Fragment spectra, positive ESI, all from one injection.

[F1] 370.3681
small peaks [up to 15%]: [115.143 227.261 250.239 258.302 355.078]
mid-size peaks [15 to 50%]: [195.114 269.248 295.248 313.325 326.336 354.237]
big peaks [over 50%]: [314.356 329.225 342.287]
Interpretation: Best ion formula, uncertain: C23H48NO2+. A better scan would help confirm this. Much of the strong signal is not assigned to this ion. RT = 1943 s

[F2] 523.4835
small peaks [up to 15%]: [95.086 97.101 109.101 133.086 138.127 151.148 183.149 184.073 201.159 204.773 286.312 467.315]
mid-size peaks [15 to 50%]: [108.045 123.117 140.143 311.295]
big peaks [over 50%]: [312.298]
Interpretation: Small ions: 140.143 C9H18N+, 138.127 C9H16N+, 123.117 C9H15+, 109.101 C8H13+, 97.101 C7H13+, 95.086 C7H11+. RT = 1943 s

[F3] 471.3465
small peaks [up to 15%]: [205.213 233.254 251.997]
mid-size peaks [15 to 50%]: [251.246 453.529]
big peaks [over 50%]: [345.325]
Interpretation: Best ion formula, uncertain: C30H47O4+. A better scan would help confirm this. Much of the strong signal is not assigned to this ion. RT = 1946 s

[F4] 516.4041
mid-size peaks [15 to 50%]: [109.101 [C8H13+] 123.079 [C8H11O+] 135.118 137.096 [C9H13O+] 149.096 [C10H13O+] 209.153 [C13H21O2+] 308.313 389.341 [C26H45O2+] 404.206 459.379 498.435]
big peaks [over 50%]: [123.117 [C9H15+] 205.158 [C14H21O+] 233.153 [C15H21O2+] 251.164 [C15H23O3+] 345.204 [C21H29O4+] 404.313 [C25H42NO3+] 460.265]
Interpretation: Best ion formula, uncertain: C32H54NO4+. Confidence 0.51. RT = 1955 s

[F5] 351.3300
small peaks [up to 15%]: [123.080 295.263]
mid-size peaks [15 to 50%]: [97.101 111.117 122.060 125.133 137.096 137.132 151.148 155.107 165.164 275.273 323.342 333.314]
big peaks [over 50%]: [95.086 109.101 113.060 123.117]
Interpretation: Small ions: 151.148 C11H19+, 137.132 C10H17+, 125.133 C9H17+, 123.117 C9H15+, 111.117 C8H15+, 109.101 C8H13+, 97.101 C7H13+, 95.086 C7H11+. RT = 1957 s

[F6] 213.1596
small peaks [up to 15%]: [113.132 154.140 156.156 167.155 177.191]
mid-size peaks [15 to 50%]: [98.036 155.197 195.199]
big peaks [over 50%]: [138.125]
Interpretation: Composition C11H21N2O2+; not identified further. A better scan would help confirm this. Much of the strong signal is not assigned to this ion. RT = 1960 s

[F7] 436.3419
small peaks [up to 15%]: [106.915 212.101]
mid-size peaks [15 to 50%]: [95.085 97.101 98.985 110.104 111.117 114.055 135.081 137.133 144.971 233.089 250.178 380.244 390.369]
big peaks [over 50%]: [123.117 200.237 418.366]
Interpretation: Best ion formula, uncertain: C26H46NO4+. RT = 1961 s

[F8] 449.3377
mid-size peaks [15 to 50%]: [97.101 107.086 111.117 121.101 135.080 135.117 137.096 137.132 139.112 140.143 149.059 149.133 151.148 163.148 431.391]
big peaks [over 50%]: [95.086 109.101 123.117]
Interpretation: Small ions: 163.148 C12H19+, 151.148 C11H19+, 149.133 C11H17+, 140.143 C9H18N+, 137.132 C10H17+, 135.117 C10H15+, 123.117 C9H15+, 121.101 C9H13+, 111.117 C8H15+, 109.101 C8H13+, 107.086 C8H11+, 97.101 C7H13+, 95.086 C7H11+. Ranked ion formulas (unconfirmed): C26H45N2O4+ 0.21. RT = 1961 s

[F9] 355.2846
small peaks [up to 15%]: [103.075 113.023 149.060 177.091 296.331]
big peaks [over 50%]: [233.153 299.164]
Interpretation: Best ion formula, uncertain: C21H39O4+. A better scan would help confirm this. RT = 1965 s

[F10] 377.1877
mid-size peaks [15 to 50%]: [265.062 [C13H14O4P+]]
big peaks [over 50%]: [321.125 [C17H22O4P+ (C4H8 lost)] 377.188 [C21H30O4P+ (precursor)]]
Interpretation: Best ion formula, uncertain: C21H30O4P+. Likely class: Organic phosphoric acids and derivatives. Confidence 0.65. RT = 1976 s.
Ranked candidates for C21H29O4P [M+H]+: bis(4-tert-butylphenyl) methyl phosphate, COP(=O)(Oc1ccc(C(C)(C)C)cc1)Oc1ccc(C(C)(C)C)cc1 10%; bis(2-tert-butylphenyl) methyl phosphate, COP(=O)(Oc1ccccc1C(C)(C)C)Oc1ccccc1C(C)(C)C 4%; something else 86%

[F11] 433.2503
small peaks [up to 15%]: [98.984 [H4O4P+] 109.101 [C8H13+] 123.117 [C9H15+] 149.060]
mid-size peaks [15 to 50%]: [265.062 [C13H14O4P+]]
big peaks [over 50%]: [321.125 [C17H22O4P+] 377.188 [C21H30O4P+ (C4H8 lost)]]
Interpretation: Ion C25H38O4P+, likely [M+H]+ of C25H37O4P; structure open. Confidence 0.84. RT = 1979 s

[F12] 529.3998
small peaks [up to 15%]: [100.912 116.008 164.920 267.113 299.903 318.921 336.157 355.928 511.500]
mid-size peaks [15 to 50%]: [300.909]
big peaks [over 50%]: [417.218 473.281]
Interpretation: Best ion formula, uncertain: C32H53N2O4+. Another ion of the same compound would help confirm this. Much of the strong signal is not assigned to this ion. RT = 1981 s

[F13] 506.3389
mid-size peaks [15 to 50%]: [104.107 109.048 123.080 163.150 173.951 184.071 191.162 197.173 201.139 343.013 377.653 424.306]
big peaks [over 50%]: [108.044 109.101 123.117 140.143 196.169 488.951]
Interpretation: Small ions: 140.143 C9H18N+, 123.117 C9H15+, 109.101 C8H13+, 104.107 C5H14NO+. RT = 1983 s

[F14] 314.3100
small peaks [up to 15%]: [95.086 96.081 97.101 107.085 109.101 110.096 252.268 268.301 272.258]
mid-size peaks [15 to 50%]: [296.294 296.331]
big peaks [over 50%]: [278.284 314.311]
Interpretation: Small ions: 110.096 C7H12N+, 109.101 C8H13+, 97.101 C7H13+, 96.081 C6H10N+, 95.086 C7H11+. RT = 1984 s

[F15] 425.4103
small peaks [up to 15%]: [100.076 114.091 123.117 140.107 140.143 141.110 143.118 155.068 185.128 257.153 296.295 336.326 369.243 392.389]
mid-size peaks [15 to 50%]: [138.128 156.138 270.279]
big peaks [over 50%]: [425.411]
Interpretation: Small ions: 140.143 C9H18N+, 138.128 C9H16N+, 123.117 C9H15+. Ranked ion formulas (unconfirmed): C26H53N2O2+ 0.11. RT = 1984 s

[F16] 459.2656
small peaks [up to 15%]: [291.078 [C15H16O4P+] 366.410 459.264 [C27H40O4P+ (precursor)]]
mid-size peaks [15 to 50%]: [347.141 [C19H24O4P+]]
big peaks [over 50%]: [403.203 [C23H32O4P+ (C4H8 lost)]]
Interpretation: Best ion formula, uncertain: C27H40O4P+. Confidence 0.54. RT = 1985 s

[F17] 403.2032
small peaks [up to 15%]: [146.117 197.036 [C9H10O3P+]]
mid-size peaks [15 to 50%]: [291.078 [C15H16O4P+]]
big peaks [over 50%]: [347.141 [C19H24O4P+ (C4H8 lost)] 403.203 [C23H32O4P+ (precursor)]]
Interpretation: Best ion formula, uncertain: C23H32O4P+. Confidence 0.60. RT = 1986 s.
Ranked candidates for C23H31O4P [M+H]+: Cc1cc2c(c(C(C)(C)C)c1)OP(=O)(O)Oc1c(cc(C)cc1C(C)(C)C)C2 16%; something else 84%

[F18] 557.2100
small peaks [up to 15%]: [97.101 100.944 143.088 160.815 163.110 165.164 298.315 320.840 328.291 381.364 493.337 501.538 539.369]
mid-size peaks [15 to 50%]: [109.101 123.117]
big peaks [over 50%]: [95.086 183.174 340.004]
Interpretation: Small ions: 165.164 C12H21+, 123.117 C9H15+, 109.101 C8H13+, 97.101 C7H13+, 95.086 C7H11+. RT = 1989 s

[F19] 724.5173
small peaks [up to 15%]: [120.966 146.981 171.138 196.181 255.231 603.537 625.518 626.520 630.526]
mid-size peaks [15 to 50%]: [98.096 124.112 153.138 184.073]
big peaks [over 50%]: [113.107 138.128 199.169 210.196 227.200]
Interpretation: Small ions: 153.138 C9H17N2+, 138.128 C9H16N+, 124.112 C8H14N+, 113.107 C6H13N2+, 98.096 C6H12N+. RT = 1991 s

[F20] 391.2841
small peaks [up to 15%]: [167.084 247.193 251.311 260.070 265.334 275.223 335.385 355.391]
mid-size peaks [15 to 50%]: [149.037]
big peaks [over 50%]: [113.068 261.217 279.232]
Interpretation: Best ion formula, uncertain: C24H39O4+. RT = 1995 s

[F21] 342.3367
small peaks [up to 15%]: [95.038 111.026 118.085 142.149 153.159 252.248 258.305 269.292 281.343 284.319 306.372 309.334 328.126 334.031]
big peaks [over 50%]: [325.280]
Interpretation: Composition C21H44NO2+; not identified further. A better scan would help confirm this. Much of the strong signal is not assigned to this ion. RT = 1996 s

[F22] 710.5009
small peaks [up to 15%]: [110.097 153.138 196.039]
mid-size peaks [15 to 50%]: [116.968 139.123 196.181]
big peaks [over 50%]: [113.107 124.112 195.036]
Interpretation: Small ions: 153.138 C9H17N2+, 139.123 C8H15N2+, 124.112 C8H14N+, 113.107 C6H13N2+, 110.097 C7H12N+. RT = 1996 s

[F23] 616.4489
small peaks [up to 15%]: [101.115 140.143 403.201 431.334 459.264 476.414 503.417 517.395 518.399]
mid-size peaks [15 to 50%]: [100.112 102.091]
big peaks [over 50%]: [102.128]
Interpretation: Small ions: 140.143 C9H18N+, 102.128 C6H16N+, 100.112 C6H14N+. RT = 2000 s

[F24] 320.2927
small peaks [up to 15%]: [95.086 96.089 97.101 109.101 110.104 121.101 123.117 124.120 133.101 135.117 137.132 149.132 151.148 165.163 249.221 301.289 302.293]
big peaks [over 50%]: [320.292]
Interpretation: Small ions: 151.148 C11H19+, 149.132 C11H17+, 137.132 C10H17+, 135.117 C10H15+, 133.101 C10H13+, 123.117 C9H15+, 121.101 C9H13+, 109.101 C8H13+, 97.101 C7H13+, 95.086 C7H11+. Ranked ion formulas (unconfirmed): C21H38NO+ 0.33. RT = 2000 s

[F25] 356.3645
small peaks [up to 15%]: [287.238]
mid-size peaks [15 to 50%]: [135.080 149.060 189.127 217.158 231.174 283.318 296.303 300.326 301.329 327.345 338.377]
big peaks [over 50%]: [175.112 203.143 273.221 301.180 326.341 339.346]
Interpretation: Unassigned. RT = 2003 s

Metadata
Sample origin: Homo sapiens
Acquired on: LTQ Orbitrap Velos
Sample: material: primary human airway epithelial cells; method: lipidomics LC-MS/MS positive mode, HSS T3 column, LTQ Orbitrap Velos; time: 24 h; treatment: mock infection
Title: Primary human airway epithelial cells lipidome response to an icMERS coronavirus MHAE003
